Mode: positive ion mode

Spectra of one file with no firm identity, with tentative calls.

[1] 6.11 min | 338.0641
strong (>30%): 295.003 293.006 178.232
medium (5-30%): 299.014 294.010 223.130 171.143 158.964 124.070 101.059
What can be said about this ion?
Precursor loses C2H7N to 293.006. Low-mass fragments fit 101.059 C5H9O2+.

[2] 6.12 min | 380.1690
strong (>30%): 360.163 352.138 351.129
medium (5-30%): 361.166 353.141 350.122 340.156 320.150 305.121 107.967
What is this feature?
Ion formula probably C18H21F3N5O+.
Ranked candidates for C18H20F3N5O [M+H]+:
CCN1C(=O)CCc2cc(Nc3nc(N(C)C)cc(C(F)(F)F)n3)ccc21 13%
something else 87%
Peaks:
m/z 305.121 C15H15F2N4O+ (C3H6FN lost)
m/z 350.122 C16H15F3N5O+ (C2H6 lost)
m/z 351.129 C16H16F3N5O+•
m/z 352.138 C16H17F3N5O+ (C2H4 lost)
m/z 360.163 C18H20F2N5O+ (HF lost)

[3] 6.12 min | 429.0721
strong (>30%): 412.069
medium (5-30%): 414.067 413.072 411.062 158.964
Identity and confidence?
Ranked ion formulas (unconfirmed): C18H18N2NaO7S+, score 0.45.

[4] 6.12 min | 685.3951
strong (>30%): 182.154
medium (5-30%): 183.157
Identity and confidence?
Ion formula probably C40H53N4O6+.
Peaks:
m/z 182.154 C11H20NO+

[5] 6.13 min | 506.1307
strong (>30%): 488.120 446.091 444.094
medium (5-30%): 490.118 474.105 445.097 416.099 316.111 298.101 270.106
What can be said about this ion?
Precursor loses H2O to 488.120, CH4O to 474.105.

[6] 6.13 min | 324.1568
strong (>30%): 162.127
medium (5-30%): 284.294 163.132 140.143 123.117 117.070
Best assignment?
Ranked ion formulas (unconfirmed): C13H27NO6P+, score 0.19. Low-mass fragments fit 162.127 C11H16N+, 140.143 C9H18N+, 123.117 C9H15+, 117.070 C9H9+.

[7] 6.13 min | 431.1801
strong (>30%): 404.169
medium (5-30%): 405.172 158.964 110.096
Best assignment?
Precursor loses HCN to 404.169. Low-mass fragments fit 110.096 C7H12N+.

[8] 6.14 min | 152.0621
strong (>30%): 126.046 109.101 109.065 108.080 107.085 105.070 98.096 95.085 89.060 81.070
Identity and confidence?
Low-mass fragments fit 89.060 C4H9O2+. Possible markers: 89.060 (polyethylene glycol unit).

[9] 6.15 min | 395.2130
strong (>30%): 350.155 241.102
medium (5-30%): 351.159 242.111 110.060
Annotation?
Ranked ion formulas (unconfirmed): C15H31N4O8+, score 0.18. Precursor loses C2H7N to 350.155. Low-mass fragments fit 110.060 C6H8NO+.

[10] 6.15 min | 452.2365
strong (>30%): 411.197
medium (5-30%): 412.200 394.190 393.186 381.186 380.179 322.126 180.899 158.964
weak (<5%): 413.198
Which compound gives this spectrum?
Ranked ion formulas (unconfirmed): C26H34N3O2S+, score 0.49; C20H35N3NaO7+, score 0.30.

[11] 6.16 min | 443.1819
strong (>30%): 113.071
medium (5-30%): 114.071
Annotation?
Likely Sertindole, O=C1NCCN1CCN1CCC(c2cn(-c3ccc(F)cc3)c3ccc(Cl)cc23)CC1 (C24H26ClFN4O, [M+H]+). The selected precursor is its M+2 isotope peak.

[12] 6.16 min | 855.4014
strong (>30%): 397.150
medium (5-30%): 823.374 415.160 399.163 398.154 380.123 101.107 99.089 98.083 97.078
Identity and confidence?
Ion formula probably C43H59N4O14+. Likely class: Naphthofurans.
Peaks:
m/z 101.107 C5H13N2+
m/z 380.123 C20H18N3O5+
m/z 823.374 C42H55N4O13+ (CH4O lost)

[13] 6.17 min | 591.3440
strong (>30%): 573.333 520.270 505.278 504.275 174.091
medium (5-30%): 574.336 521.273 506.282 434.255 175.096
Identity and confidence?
Likely formula C36H42N6O2 ([M+H]+, ion C36H43N6O2+).
Peaks:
m/z 174.091 C11H12NO+
m/z 434.255 C25H32N5O2+ (C11H11N lost)
m/z 504.275 C32H34N5O+ (C4H9NO lost)
m/z 520.270 C32H34N5O2+ (C4H9N lost)
m/z 573.333 C36H41N6O+ (H2O lost)

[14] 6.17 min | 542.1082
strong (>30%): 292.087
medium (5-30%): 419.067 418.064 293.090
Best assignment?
Ion formula probably C27H22ClN3NaO6+. Likely class: Benzene and substituted derivatives.

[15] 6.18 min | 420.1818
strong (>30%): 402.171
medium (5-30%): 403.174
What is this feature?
Ion formula probably C26H22N5O+.
Peaks:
m/z 402.171 C26H20N5+ (H2O lost)

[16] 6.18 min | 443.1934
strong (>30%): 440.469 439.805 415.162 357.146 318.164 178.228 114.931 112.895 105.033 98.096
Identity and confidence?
Tentatively CC1Cc2c([nH]c3ccccc23)C(c2c(F)cc(C=CC(=O)O)cc2F)N1CC(C)(C)F or a related isomer (C25H25F3N2O2, [M+H]+).

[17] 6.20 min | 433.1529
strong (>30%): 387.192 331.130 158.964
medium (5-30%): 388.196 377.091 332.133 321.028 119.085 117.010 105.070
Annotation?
Precursor loses C4H8 to 377.091. Low-mass fragments fit 119.085 C9H11+, 105.070 C8H9+.

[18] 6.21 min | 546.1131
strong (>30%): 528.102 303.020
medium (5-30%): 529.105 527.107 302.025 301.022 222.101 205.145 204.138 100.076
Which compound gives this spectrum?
Precursor loses H2O to 528.102. Low-mass fragments fit 100.076 C5H10NO+.

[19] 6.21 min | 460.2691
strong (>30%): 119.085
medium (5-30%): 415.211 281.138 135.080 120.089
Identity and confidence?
Ranked ion formulas (unconfirmed): C26H38NO6+, score 0.80. Under C26H38NO6+: fragments: 415.211 C24H31O6+, 281.138 C15H21O5+, 135.080 C9H11O+, 119.085 C9H11+. Precursor loses C2H7N to 415.211.

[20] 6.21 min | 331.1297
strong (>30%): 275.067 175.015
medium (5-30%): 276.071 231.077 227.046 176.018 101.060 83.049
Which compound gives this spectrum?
Ion formula probably C15H24O6P+.
Ranked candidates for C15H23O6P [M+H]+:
CCCCOP(=O)(OCC1(CO)COC1)Oc1ccccc1 (in silico) 15%
something else 85%
Peaks:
m/z 83.049 C5H7O+
m/z 101.060 C5H9O2+
m/z 175.015 C6H8O4P+ (C9H16O2 lost)
m/z 227.046 C10H12O4P+ (C5H12O2 lost)
m/z 231.077 C10H16O4P+ (C5H8O2 lost)
m/z 275.067 C11H16O6P+ (C4H8 lost)

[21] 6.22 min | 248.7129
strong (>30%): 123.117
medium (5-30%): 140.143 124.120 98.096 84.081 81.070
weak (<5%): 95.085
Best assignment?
Unknown.

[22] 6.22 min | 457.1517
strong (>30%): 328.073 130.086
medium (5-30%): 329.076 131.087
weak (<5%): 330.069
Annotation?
Likely formula C20H23F3N4O3S ([M+H]+, ion C20H24F3N4O3S+).
Ranked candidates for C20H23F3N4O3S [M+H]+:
COC(=O)C1CCCN1C(=O)Nc1nc(C)c(-c2ccnc(C(C)(C)C(F)(F)F)c2)s1 (in silico) 13%
something else 87%
Peaks:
m/z 130.086 C6H12NO2+
m/z 328.073 C14H13F3N3OS+ (C6H11NO2 lost)

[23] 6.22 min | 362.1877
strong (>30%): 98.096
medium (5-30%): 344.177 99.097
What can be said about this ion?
Ranked ion formulas (unconfirmed): C20H29NO3P+, score 0.58; C21H29ClNO2+, score 0.14. If right, neutral C20H28NO3P, [M+H]+. Low-mass fragments fit 98.096 C6H12N+.

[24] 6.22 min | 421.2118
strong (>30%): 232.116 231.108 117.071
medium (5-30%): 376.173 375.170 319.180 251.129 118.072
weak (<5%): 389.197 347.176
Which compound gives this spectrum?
The ion is C25H29N2O4+. May be an in-source fragment. Much of the strong signal is not assigned to this ion.

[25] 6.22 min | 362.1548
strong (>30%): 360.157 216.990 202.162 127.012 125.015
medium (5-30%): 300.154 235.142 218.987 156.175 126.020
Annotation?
Ion formula probably C17H29ClNO3S+.
Peaks:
m/z 125.015 C7H6Cl+
m/z 156.175 C10H22N+
m/z 202.162 C11H24NS+ (C6H5ClO3 lost)
m/z 218.987 C8H8ClO3S+ (C9H21N lost)
m/z 300.154 C16H27ClNS+ (CH2O3 lost)

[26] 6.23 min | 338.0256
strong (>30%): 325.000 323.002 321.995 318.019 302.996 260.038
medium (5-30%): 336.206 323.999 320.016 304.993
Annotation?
Likely formula C15H10Cl2FN3O ([M+H]+, ion C15H11Cl2FN3O+).
Peaks:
m/z 260.038 C13H8ClFN3+ (C2H3ClO lost)
m/z 318.019 C15H10Cl2N3O+ (HF lost)
m/z 321.995 C14H7Cl2FN3O+ (CH4 lost)
m/z 323.002 C14H8Cl2FN3O+•

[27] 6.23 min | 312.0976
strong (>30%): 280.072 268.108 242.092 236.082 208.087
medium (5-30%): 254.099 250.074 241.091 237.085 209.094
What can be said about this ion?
Likely formula C16H13N3O4 ([M+H]+, ion C16H14N3O4+).
Peaks:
m/z 208.087 C13H10N3+ (C3H4O4 lost)
m/z 209.094 C13H11N3+•
m/z 236.082 C14H10N3O+ (C2H4O3 lost)
m/z 242.092 C13H12N3O2+ (C3H2O2 lost)
m/z 250.074 C15H10N2O2+•
m/z 268.108 C15H14N3O2+ (CO2 lost)
m/z 280.072 C15H10N3O3+ (CH4O lost)

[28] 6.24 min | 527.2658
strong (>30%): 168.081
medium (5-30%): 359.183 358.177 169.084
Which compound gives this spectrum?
Ion formula probably C32H31N8+.
Ranked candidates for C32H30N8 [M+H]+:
CC(C)c1[nH]nc2c(NCc3ccc(-c4ccccn4)cc3)nc(NCc3ccc(-c4ccccn4)cc3)nc12 34%
something else 66%
Peaks:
m/z 168.081 C12H10N+
m/z 358.177 C20H20N7+ (C12H11N lost)

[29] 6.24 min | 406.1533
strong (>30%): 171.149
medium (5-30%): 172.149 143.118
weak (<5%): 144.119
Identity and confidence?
Low-mass fragments fit 171.149 C9H19N2O+, 143.118 C7H15N2O+.

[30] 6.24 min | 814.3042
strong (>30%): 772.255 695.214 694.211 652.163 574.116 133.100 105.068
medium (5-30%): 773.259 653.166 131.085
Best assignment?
Precursor loses C3H6 to 772.255. Low-mass fragments fit 131.085 C10H11+.

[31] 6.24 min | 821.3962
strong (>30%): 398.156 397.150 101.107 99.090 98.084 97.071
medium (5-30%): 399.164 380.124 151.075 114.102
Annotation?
Tentatively COC1C=COC2(C)Oc3c(C)c(O)c4c(c3C2=O)C(=O)C(C=NN2CCN(C)CC2)=C(NC(=O)C(C)=CC=CC(C)C(O)C(C)C(O)C(C)C(OC(C)=O)C1C)C4=O (C43H56N4O12, [M+H]+). Likely class: Naphthofurans.
Ranked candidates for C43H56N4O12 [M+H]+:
COC1C=COC2(C)Oc3c(C)c(O)c4c(c3C2=O)C(=O)C(C=NN2CCN(C)CC2)=C(NC(=O)C(C)=CC=CC(C)C(O)C(C)C(O)C(C)C(OC(C)=O)C1C)C4=O 60%
COC1C=COC2(C)OC3C#CC(=O)c4c(O)c(c(C=NN5CCN(C)CC5)c(O)c4C3=C2O)NC(=O)C(C)=CC=CC(C)C(O)C(C)C(O)C(C)C(OC(C)=O)C1C 4%
COC1C=COC2(C)Oc3c(C)c(O)c4c(O)c(c(C=NN=CN5CCCC5)c(O)c4c3C2=O)NC(=O)C(C)=CC=CC(C)C(O)C(C)C(O)C(C)C(OC(C)=O)C1C 3%
something else 33%
Peaks:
m/z 101.107 C5H13N2+
m/z 114.102 C5H12N3+
m/z 151.075 C9H11O2+
m/z 380.124 C20H18N3O5+
m/z 399.164 C19H27O9+

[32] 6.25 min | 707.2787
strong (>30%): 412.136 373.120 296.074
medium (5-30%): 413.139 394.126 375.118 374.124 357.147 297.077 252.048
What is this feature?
Likely formula C41H42N2O7S ([M+H]+, ion C41H43N2O7S+).
Ranked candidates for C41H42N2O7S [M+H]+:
O=C(O)CCCCCCC(=O)Nc1ccc(C2OC(CSc3nc(-c4ccccc4)c(-c4ccccc4)o3)CC(c3ccc(CO)cc3)O2)cc1 44%
O=C(O)CCCCCCC(=O)Nc1cccc(C2OC(CSc3nc(-c4ccccc4)c(-c4ccccc4)o3)CC(c3ccc(CO)cc3)O2)c1 8%
O=C(O)CCCCCC(=O)NCc1ccc(C2OC(CSc3nc(-c4ccccc4)c(-c4ccccc4)o3)CC(c3ccc(CO)cc3)O2)cc1 3%
something else 45%
Peaks:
m/z 252.048 C15H10NOS+
m/z 296.074 C17H14NO2S+
m/z 357.147 C16H25N2O5S+
m/z 373.120 C19H21N2O4S+
m/z 394.126 C26H20NOS+
m/z 412.136 C26H22NO2S+

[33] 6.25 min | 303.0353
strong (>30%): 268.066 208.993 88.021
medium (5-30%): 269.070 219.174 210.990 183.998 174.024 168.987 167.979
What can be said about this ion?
Tentatively SKI II, Oc1ccc(Nc2nc(-c3ccc(Cl)cc3)cs2)cc1 (C15H11ClN2OS, [M+H]+). Likely class: Benzene and substituted derivatives.
Ranked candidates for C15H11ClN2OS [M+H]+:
SKI II, Oc1ccc(Nc2nc(-c3ccc(Cl)cc3)cs2)cc1 57%
3-[[4-(4-chlorophenyl)-1,3-thiazol-2-yl]amino]phenol, Oc1cccc(Nc2nc(-c3ccc(Cl)cc3)cs2)c1 9%
something else 34%
Peaks:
m/z 88.021 C3H6NS+
m/z 167.979 C8H5ClS+•
m/z 168.987 C8H6ClS+ (C7H6N2O lost)
m/z 174.024 C9H6N2S+•
m/z 183.998 C8H7ClNS+ (C7H5NO lost)
m/z 208.993 C9H6ClN2S+ (C6H6O lost)
m/z 268.066 C15H12N2OS+•

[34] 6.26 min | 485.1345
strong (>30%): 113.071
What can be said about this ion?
Ion formula probably C24H27BrFN4O+.
Ranked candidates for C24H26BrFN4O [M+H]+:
O=C1NCCN1CCN1CCC(c2cn(-c3ccc(F)cc3)c3ccc(Br)cc23)CC1 30%
something else 70%
Peaks:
m/z 113.071 C5H9N2O+
